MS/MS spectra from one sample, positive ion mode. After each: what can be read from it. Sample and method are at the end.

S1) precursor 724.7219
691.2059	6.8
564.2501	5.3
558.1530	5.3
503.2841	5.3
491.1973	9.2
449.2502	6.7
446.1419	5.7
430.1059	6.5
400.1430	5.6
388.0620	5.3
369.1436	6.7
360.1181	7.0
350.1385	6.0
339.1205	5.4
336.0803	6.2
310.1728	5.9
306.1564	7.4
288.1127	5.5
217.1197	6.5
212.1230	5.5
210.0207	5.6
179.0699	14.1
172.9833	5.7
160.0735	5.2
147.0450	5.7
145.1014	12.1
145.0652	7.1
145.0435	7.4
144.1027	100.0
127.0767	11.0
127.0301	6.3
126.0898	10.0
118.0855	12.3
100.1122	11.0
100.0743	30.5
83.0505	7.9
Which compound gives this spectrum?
By mass alone: 145.1014 C11H13+, 118.0855 C5H12NO2+, 100.1122 C6H14N+. Eluted at 3.0 min.

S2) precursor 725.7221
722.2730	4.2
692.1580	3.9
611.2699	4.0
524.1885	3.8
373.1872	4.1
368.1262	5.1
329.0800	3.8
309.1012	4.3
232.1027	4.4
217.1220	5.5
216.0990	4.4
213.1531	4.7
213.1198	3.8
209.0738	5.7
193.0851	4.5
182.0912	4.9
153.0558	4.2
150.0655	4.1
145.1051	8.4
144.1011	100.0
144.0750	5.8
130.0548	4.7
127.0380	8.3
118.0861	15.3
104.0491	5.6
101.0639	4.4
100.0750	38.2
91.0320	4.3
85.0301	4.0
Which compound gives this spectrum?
By mass alone: 118.0861 C5H12NO2+, 104.0491 C7H6N+. Eluted at 3.0 min.

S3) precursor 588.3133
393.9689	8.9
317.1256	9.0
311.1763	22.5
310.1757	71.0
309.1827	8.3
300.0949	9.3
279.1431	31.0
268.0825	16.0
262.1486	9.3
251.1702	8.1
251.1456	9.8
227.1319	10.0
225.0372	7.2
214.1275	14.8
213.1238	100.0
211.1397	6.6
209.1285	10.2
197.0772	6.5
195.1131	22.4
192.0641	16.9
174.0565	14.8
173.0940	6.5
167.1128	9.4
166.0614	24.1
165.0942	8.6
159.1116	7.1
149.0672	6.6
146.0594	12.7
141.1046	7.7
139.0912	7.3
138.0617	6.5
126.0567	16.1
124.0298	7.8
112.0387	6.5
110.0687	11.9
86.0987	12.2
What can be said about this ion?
By mass alone: 112.0387 C5H6NO2+. Eluted at 3.2 min.

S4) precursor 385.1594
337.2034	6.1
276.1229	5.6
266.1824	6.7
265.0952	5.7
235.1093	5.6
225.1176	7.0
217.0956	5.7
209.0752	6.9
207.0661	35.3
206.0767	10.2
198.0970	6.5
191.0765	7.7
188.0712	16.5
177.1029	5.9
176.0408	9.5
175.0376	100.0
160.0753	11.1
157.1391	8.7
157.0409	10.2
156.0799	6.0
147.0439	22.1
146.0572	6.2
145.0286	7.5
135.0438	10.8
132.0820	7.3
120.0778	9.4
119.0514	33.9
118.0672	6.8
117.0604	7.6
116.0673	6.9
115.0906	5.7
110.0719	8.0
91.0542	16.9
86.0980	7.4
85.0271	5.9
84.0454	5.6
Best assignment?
By mass alone: 156.0799 C11H10N+, 91.0542 C7H7+. Eluted at 3.3 min.

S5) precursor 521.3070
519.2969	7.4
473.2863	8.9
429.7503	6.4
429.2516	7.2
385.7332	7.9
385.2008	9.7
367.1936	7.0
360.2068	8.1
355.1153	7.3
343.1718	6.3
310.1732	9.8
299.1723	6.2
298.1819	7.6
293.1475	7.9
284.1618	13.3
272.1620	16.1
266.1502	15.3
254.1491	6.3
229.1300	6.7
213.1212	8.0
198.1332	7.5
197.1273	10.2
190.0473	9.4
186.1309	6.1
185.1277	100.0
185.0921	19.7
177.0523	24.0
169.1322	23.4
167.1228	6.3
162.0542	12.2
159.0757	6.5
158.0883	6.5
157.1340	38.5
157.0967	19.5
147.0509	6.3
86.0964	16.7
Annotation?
By mass alone: 159.0757 C6H11N2O3+, 157.0967 C7H13N2O2+, 86.0964 C5H12N+. Eluted at 3.5 min.

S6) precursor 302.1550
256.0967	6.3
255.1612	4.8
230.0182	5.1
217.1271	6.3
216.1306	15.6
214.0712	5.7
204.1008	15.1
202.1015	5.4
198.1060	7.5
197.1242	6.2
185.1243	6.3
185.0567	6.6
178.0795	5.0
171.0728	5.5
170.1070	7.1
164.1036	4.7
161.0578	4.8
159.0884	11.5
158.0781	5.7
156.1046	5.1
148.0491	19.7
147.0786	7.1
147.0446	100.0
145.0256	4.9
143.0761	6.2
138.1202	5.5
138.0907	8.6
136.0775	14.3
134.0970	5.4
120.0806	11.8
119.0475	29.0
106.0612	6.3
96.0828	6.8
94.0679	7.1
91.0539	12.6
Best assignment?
By mass alone: 138.0907 C8H12NO+, 120.0806 C8H10N+, 91.0539 C7H7+. Eluted at 3.7 min.

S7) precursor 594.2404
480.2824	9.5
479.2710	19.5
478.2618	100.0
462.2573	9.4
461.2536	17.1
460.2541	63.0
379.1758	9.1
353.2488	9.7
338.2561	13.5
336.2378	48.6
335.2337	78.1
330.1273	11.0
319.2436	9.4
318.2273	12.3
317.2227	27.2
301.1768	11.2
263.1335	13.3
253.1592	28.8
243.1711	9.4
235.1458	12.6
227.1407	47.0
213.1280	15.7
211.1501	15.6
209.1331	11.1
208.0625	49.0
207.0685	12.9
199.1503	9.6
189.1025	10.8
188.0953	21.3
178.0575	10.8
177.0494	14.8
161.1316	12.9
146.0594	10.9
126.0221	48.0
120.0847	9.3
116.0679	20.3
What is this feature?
Likely formula C26H43NO10S2 ([M+H]+, ion C26H44NO10S2+). Class: Steroids and steroid derivatives. Eluted at 4.0 min.
Peaks: 120.0847: C5H14NS+ | 126.0221: C2H8NO3S+ | 146.0594: C9H8NO+ | 161.1316: C12H17+ | 199.1503: C12H23S+ | 207.0685: C8H15O4S+ | 208.0625: C7H14NO4S+ | 211.1501: C13H23S+ | 263.1335: C15H21NOS+• | 319.2436: C21H35S+ | 353.2488: C21H37O2S+ | 461.2536: C23H41O7S+ | 478.2618: C22H40NO10+
Structure candidates for C26H43NO10S2 [M+H]+, most likely first: CC(CCC(=O)NCCS(=O)(=O)O)C1CCC2C3C(=O)CC4CC(OS(=O)(=O)O)CCC4(C)C3CC(O)C12C (in silico), p=4% | CC(CCC(=O)NCCS(=O)(=O)O)C1CCC2C3C(OS(=O)(=O)O)CC4CC(=O)CCC4(C)C3CC(O)C12C (in silico), p=3% | CC(CCC(=O)NCCS(=O)(=O)O)C1CCC2C3C(O)CC4CC(=O)CCC4(C)C3CC(OS(=O)(=O)O)C12C (in silico), p=3% | not listed, p=90%

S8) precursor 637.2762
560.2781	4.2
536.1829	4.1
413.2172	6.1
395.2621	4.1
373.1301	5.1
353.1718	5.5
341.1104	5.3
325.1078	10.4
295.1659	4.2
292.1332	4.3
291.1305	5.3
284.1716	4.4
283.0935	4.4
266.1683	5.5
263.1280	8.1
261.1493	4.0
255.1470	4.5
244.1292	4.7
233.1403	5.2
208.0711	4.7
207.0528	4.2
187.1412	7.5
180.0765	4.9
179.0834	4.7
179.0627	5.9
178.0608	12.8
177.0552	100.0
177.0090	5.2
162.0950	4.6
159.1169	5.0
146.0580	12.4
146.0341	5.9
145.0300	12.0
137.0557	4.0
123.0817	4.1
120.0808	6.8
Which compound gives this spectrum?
By mass alone: 159.1169 C12H15+, 120.0808 C8H10N+. Eluted at 4.3 min.

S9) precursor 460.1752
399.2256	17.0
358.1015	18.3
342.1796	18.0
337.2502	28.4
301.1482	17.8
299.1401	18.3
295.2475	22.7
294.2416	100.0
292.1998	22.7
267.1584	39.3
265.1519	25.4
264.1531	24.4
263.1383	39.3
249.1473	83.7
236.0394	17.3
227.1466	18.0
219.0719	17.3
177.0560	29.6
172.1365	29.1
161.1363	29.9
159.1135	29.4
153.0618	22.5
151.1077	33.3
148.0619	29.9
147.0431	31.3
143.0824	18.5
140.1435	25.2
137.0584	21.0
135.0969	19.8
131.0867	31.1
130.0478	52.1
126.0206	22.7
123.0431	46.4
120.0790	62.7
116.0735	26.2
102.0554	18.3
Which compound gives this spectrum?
By mass alone: 151.1077 C5H15N2O3+, 140.1435 C9H18N+. Eluted at 4.4 min.

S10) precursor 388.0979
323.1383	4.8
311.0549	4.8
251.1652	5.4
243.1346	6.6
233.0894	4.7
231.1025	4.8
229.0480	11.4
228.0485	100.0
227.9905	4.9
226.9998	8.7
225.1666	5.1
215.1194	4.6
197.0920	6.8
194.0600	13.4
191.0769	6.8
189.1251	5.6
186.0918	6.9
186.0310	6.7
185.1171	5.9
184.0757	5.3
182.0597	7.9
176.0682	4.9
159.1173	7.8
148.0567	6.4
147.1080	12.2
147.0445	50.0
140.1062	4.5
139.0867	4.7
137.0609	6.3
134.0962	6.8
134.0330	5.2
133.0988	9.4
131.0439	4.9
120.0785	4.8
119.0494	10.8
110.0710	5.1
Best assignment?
By mass alone: 134.0962 C9H12N+, 110.0710 C5H8N3+. Eluted at 4.4 min.

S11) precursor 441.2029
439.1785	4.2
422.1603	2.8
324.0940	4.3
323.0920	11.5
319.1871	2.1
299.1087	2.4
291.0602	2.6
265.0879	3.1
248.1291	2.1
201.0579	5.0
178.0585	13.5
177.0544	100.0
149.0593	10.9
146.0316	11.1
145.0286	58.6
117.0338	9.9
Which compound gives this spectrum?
[M+H]+ of C24H28N2O6, probably Diferuloyl putrescine, COc1cc(C=CC(=O)NCCCCNC(=O)C=Cc2ccc(O)c(OC)c2)ccc1O. Eluted at 4.6 min.
Peaks: 117.0338: C8H5O+ | 145.0286: C9H5O2+ | 149.0593: C9H9O2+ (*C=Cc1ccc(O)c(OC)c1) | 177.0544: C10H9O3+ feruloyl acylium | 323.0920: C22H13NO2+•
Structure candidates for C24H28N2O6 [M+H]+, most likely first: Diferuloyl putrescine, COc1cc(C=CC(=O)NCCCCNC(=O)C=Cc2ccc(O)c(OC)c2)ccc1O, p=81% | not listed, p=19%

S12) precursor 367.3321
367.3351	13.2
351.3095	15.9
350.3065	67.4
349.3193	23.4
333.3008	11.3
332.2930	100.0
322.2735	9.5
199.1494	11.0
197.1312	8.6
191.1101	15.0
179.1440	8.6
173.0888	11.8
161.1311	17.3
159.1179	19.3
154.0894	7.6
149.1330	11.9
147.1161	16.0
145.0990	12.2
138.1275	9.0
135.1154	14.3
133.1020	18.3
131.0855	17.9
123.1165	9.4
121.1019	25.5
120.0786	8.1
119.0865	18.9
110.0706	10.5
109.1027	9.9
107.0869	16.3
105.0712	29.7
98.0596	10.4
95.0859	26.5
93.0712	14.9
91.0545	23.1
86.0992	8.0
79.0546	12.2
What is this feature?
The ion is C22H43N2O2+. Eluted at 5.6 min.

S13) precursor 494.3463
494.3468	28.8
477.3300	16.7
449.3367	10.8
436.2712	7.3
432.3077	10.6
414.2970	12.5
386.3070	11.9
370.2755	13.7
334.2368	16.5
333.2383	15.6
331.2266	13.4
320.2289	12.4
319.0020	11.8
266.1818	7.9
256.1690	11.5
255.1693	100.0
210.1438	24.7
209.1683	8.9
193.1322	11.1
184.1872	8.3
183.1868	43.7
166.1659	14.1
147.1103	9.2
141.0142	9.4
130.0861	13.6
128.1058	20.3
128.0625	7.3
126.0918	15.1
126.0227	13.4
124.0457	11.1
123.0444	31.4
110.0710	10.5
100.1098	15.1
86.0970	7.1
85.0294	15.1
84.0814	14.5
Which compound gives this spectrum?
By mass alone: 130.0861 C6H12NO2+, 110.0710 C5H8N3+. Eluted at 5.7 min.

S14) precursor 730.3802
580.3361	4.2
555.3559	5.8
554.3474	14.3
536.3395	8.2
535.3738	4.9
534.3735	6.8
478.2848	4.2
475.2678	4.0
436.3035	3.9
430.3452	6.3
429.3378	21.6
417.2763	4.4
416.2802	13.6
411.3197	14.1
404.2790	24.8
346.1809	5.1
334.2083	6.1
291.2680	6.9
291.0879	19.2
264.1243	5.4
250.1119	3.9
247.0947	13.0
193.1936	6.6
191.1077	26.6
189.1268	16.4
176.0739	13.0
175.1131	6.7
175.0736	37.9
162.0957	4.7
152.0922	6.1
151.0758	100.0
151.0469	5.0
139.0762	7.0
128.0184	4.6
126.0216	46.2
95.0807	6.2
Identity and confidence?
Best ion formula, uncertain: C36H60NO12S+. Eluted at 5.9 min.
Peaks: 126.0216: C2H8NO3S+ | 128.0184: CH6NO6+ | 151.0758: C9H11O2+ | 152.0922: C5H14NO4+ | 176.0739: C7H14NO2S+ | 189.1268: C13H17O+ | 193.1936: C14H25+ | 247.0947: C14H15O4+ | 291.2680: C20H35O+ | 404.2790: C24H38NO4+ | 416.2802: C22H42NO4S+ | 429.3378: C25H49O3S+ | 475.2678: C27H39O7+ | 555.3559: C27H55O9S+
Structure candidates for C36H59NO12S [M+H]+, most likely first: Cc1c(OC2OC(C(=O)O)C(O)C(O)C2O)cc2c(c1C)OC(C)(CCCC(C)CCCC(C)CCCC(C)C(=O)NCCS(=O)(=O)O)CC2 (in silico), p=17% | not listed, p=83%

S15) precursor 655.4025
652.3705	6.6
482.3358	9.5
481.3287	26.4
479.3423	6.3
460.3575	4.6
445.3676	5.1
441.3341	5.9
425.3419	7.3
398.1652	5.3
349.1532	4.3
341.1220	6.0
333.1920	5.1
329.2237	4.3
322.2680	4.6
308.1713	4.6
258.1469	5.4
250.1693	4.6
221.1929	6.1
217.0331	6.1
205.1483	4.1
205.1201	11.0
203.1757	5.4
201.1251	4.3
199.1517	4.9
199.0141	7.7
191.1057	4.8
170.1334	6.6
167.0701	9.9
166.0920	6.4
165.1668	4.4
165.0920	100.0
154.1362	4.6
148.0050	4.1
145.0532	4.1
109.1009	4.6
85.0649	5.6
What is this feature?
By mass alone: 167.0701 C9H11O3+, 85.0649 C5H9O+. Eluted at 6.1 min.

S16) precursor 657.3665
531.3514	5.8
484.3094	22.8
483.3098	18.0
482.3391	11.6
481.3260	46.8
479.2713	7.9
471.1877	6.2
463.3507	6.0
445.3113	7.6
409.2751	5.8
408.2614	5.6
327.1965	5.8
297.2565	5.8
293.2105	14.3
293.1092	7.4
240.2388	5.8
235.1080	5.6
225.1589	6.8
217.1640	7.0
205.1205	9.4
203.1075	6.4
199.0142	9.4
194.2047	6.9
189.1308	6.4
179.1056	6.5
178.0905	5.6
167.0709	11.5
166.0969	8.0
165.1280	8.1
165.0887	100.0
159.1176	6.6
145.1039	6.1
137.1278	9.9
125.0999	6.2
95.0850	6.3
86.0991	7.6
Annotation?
By mass alone: 166.0969 C8H12N3O+, 95.0850 C7H11+. Eluted at 6.1 min.

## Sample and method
Sample origin: Mus musculus
Mass spectrometer: maXis
Method: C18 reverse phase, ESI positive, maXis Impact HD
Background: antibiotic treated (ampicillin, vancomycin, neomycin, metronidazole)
Material: feces
Treatment: vehicle gavage
Health: healthy
Extract: methanol-water (7:3)
Title: Antibiotic Mice All Tissue
Accession: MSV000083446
